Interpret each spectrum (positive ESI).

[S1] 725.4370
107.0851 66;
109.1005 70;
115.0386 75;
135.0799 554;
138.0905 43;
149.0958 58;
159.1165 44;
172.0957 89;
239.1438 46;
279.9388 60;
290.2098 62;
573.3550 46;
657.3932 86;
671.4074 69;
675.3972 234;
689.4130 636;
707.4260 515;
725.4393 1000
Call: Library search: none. Candidate ion formulas, none certain: C41H61N2O9+ 0.41. Precursor loses H2O to 707.4260, 2 H2O to 689.4130. By mass alone: 159.1165 C12H15+, 149.0958 C10H13O+, 138.0905 C8H12NO+, 135.0799 C9H11O+, 115.0386 C5H7O3+, 109.1005 C8H13+, 107.0851 C8H11+. RT = 369 s

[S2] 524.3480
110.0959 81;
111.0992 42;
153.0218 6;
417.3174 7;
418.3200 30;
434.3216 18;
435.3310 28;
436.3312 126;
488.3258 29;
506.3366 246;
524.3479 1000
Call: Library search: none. Formula: undetermined. Precursor loses H2O to 506.3366, 2 H2O to 488.3258. By mass alone: 110.0959 C7H12N+. RT = 371 s

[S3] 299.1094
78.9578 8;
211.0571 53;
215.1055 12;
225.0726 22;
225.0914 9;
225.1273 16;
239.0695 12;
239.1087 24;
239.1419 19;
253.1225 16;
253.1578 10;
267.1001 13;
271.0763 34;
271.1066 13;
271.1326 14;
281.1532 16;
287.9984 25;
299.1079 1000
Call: Ion formula probably C12H20NaO7+. The call may need more than this one scan. RT = 379 s

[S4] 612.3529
104.1062 80 C5H14NO+;
119.0849 103 C9H11+;
124.1111 124 C8H14N+;
126.1257 67;
135.0793 80 C9H11O+;
145.1000 58 C11H13+;
166.1212 92 C10H16NO+;
178.1207 117;
206.1535 235 C13H20NO+;
216.1213 82 C10H18NO4+;
218.1525 94 C14H20NO+;
220.1680 179 C14H22NO+;
234.1478 362 C14H20NO2+;
236.1630 536 C14H22NO2+;
264.8749 58;
398.2185 94;
576.3414 85;
594.3415 1000 C35H48NO7+ loss of H2O
Call: Ion formula probably C35H50NO8+. RT = 380 s.
Ranked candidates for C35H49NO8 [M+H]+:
  0.13 CC=C(C)C1OC2(CC(=NOC)C1C)CC1CC(CC=C(C)CC(C)C=CC=C3COC4C(O)C(C)=CC(C(=O)O1)C34O)O2
  0.87 not listed

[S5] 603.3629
67.0395 45;
114.0907 46 C6H12NO+;
150.0909 77 C9H12NO+;
168.1010 43 C9H14NO2+;
178.1221 43 C11H16NO+;
196.1326 70 C11H18NO2+;
318.2414 98 C20H32NO2+;
336.2520 216 C20H34NO3+;
386.2302 59 C23H32NO4+;
450.2953 47 C26H42O6+•;
468.3094 83 C29H42NO4+ loss of C4H9NO4;
485.3364 91 C29H45N2O4+ loss of C4H6O4;
486.3194 47 C29H44NO5+ loss of C4H7NO3;
503.3458 237 C29H47N2O5+ loss of C4H4O3;
553.3248 341 C32H45N2O6+ loss of CH6O2;
571.3391 38;
585.3513 196 C33H49N2O7+ loss of H2O;
603.3633 1000 precursor
Call: Ion formula probably C33H51N2O8+. RT = 382 s

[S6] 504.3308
54.0351 28;
56.0362 42;
62.9283 11;
69.0098 11;
92.0922 12;
94.9155 11;
106.9901 12;
110.0958 417 C7H12N+;
116.1063 13;
145.1264 18;
158.9594 14;
237.1958 12;
243.8371 13;
347.3794 13;
370.9219 14;
430.3296 156 C27H44NO3+ loss of C2H2O3;
486.3195 564 C29H44NO5+ loss of H2O;
504.3304 1000 precursor
Call: C29H46NO6+; most likely C29H45NO6 as [M+H]+. No structure assigned. RT = 383 s

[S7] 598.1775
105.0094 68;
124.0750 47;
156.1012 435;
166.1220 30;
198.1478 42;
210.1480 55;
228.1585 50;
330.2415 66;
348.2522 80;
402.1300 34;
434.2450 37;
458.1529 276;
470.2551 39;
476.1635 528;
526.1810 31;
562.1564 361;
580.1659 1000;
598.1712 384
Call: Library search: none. Formula: undetermined. Precursor loses H2O to 580.1659, 2 H2O to 562.1564. By mass alone: 156.1012 C8H14NO2+. RT = 388 s

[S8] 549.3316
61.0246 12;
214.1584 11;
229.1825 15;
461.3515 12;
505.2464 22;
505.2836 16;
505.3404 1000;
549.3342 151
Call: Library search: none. Candidate ion formulas, none certain: C33H45N2O5+ 0.46. Precursor loses CO2 to 505.3404. RT = 410 s

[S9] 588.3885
122.0958 120 C8H12N+;
136.1115 136 C9H14N+;
140.1068 19;
166.1220 481 C10H16NO+;
196.1325 1000 C11H18NO2+;
261.1914 11;
287.8176 10;
308.2212 167 C18H30NO3+;
342.2540 11;
350.1828 11;
368.1613 11;
371.9398 11;
402.9022 11;
550.7705 12;
570.3951 38
Call: Ion formula probably C34H54NO7+. RT = 410 s

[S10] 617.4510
61.9359 7;
91.8696 7;
155.8979 7;
246.2212 24;
264.2310 179 C17H30NO+;
336.2524 15;
382.9188 7;
389.1393 9;
507.5302 7;
540.4055 22;
557.3107 8;
567.3437 13;
573.2919 15;
576.1863 7;
581.4302 72 C36H57N2O4+ loss of 2 H2O;
599.4402 639 C36H59N2O5+ loss of H2O;
599.6805 8;
617.4504 1000 precursor
Call: C36H61N2O6+; most likely C36H60N2O6 as [M+H]+. No structure assigned. RT = 415 s

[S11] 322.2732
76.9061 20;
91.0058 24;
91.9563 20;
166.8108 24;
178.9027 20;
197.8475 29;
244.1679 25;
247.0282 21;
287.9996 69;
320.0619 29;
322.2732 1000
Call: Ion formula probably C20H36NO2+. RT = 416 s

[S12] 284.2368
229.1818 145 C16H23N+•;
264.0563 6;
268.0528 7;
284.2362 1000 precursor
Call: C20H30N+; most likely C20H29N as [M+H]+. No structure assigned. RT = 419 s

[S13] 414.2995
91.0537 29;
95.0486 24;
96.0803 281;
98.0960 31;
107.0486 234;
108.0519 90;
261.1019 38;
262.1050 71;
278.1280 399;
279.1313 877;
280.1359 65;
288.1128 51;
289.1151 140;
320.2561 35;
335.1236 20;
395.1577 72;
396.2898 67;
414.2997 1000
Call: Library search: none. Formula: undetermined. By mass alone: 107.0486 C7H7O+, 96.0803 C6H10N+. RT = 422 s

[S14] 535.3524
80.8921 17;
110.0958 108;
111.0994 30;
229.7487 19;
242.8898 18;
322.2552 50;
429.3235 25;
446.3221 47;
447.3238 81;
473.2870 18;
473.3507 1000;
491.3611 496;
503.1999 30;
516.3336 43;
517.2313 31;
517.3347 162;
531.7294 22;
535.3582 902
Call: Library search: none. Candidate ion formulas, none certain: C33H47N2O4+ 0.25. Precursor loses CO2 to 491.3611. By mass alone: 110.0958 C7H12N+. RT = 423 s

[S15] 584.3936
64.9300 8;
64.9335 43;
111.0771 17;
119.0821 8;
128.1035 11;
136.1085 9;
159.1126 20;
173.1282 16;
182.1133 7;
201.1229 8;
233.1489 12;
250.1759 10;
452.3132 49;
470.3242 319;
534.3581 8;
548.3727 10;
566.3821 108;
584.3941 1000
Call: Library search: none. Formula: undetermined. Precursor loses H2O to 566.3821. By mass alone: 159.1126 C7H15N2O2+. RT = 432 s

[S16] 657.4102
112.1120 12;
121.0639 33;
136.1118 12;
156.1012 1000 C8H14NO2+;
244.1533 25;
266.1740 25;
466.2921 28;
475.3593 13;
484.3039 29;
502.3184 20;
595.4075 72 C36H55N2O5+ loss of CH2O3;
639.3975 110 C37H55N2O7+ loss of H2O;
657.4181 181
Call: Ion formula probably C37H57N2O8+. RT = 439 s

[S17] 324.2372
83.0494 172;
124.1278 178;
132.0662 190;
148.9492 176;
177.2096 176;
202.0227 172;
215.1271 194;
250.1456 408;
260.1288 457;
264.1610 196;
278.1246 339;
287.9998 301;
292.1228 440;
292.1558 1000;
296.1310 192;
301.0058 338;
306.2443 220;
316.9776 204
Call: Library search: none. Formula: undetermined. By mass alone: 83.0494 C5H7O+. RT = 448 s

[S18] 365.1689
141.0880 18;
146.9813 248 C2H5NaO4P+;
164.9919 58 C2H7NaO5P+;
203.0438 41 C6H13NaO4P+ loss of C8H18O3;
221.0544 30 C6H15NaO5P+ loss of C8H16O2;
245.1152 13;
247.0699 179 C8H17NaO5P+ loss of C6H14O2;
259.1311 12;
265.0804 552 C8H19NaO6P+ loss of C6H12O;
266.0835 30;
273.1096 14;
287.1267 16;
287.1628 13;
305.1369 14;
315.1597 13;
321.1427 64 C12H27NaO6P+ loss of C2H4O;
333.1360 13;
365.1680 1000 precursor
Call: [M+Na]+ of C14H31O7P, probably bis(2-butoxyethyl) 2-hydroxyethyl phosphate, CCCCOCCOP(=O)(OCCO)OCCOCCCC. Class: Organic phosphoric acids and derivatives. RT = 449 s.
Ranked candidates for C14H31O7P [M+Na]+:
  0.73 bis(2-butoxyethyl) 2-hydroxyethyl phosphate, CCCCOCCOP(=O)(OCCO)OCCOCCCC
  0.27 not listed

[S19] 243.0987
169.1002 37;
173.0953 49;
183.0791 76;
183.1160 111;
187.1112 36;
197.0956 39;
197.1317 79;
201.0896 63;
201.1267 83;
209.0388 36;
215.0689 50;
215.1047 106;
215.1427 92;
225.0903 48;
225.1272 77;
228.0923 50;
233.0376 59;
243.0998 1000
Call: Ion formula probably C13H16NaO3+. RT = 449 s

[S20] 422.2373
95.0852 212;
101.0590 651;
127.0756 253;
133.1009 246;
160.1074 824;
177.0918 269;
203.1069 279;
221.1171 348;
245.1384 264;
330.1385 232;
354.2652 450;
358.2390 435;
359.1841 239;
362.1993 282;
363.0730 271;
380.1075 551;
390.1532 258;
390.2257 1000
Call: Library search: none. Formula: undetermined. By mass alone: 160.1074 C6H14N3O2+, 133.1009 C10H13+, 101.0590 C5H9O2+, 95.0852 C7H11+. RT = 466 s

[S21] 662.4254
70.0444 54;
96.0443 34;
105.0697 21;
119.0854 34;
121.1007 25;
145.1014 30;
147.0813 21;
161.0961 22;
163.1124 28;
171.1171 24;
186.0751 122 C8H12NO4+;
204.0867 46 C8H14NO5+;
544.3332 46;
562.3341 134 C31H48NO8+ loss of C6H12O;
612.3876 140 C36H54NO7+ loss of CH6O2;
630.3107 27;
630.3972 1000 C36H56NO8+ loss of CH4O;
662.4299 313 precursor
Call: Ion formula probably C37H60NO9+. RT = 476 s

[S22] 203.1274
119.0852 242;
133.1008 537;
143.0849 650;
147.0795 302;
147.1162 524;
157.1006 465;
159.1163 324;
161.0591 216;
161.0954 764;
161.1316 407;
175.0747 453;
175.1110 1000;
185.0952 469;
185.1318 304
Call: Ion formula probably C10H19O4+. Possibly formed in the source. RT = 497 s

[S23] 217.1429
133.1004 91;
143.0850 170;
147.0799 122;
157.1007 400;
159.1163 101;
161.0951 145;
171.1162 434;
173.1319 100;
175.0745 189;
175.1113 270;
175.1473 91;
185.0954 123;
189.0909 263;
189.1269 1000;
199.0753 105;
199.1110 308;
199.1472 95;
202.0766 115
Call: C11H21O4+; most likely C11H20O4 as [M+H]+. No structure assigned. RT = 498 s

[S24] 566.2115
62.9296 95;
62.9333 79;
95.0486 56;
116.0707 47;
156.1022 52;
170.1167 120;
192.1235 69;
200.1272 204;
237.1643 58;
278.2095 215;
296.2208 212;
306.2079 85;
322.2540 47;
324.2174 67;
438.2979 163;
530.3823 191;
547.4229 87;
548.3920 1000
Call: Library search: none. Formula: undetermined. By mass alone: 170.1167 C9H16NO2+, 95.0486 C6H7O+. RT = 503 s

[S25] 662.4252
70.0443 46;
96.0438 43 C5H6NO+;
105.0695 18;
119.0854 29;
147.1169 22;
149.0959 25;
157.1010 20;
186.0747 116 C8H12NO4+;
204.0858 47 C8H14NO5+;
214.1747 17;
452.3036 21;
544.3314 37;
562.3341 112 C31H48NO8+ loss of C6H12O;
594.3769 18;
612.3856 124 C36H54NO7+ loss of CH6O2;
630.3007 19;
630.3966 1000 C36H56NO8+ loss of CH4O;
662.4288 413 precursor
Call: Ion formula probably C37H60NO9+. RT = 507 s

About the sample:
MS platform: LTQ Orbitrap Elite
Preparation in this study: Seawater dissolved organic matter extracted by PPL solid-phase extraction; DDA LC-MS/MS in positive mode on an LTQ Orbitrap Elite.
Run type: standard
Method: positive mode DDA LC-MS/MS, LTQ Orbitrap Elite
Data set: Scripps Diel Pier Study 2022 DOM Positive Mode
Tags: DOM, Non-targeted LC-MS/MS, marine, diel
MassIVE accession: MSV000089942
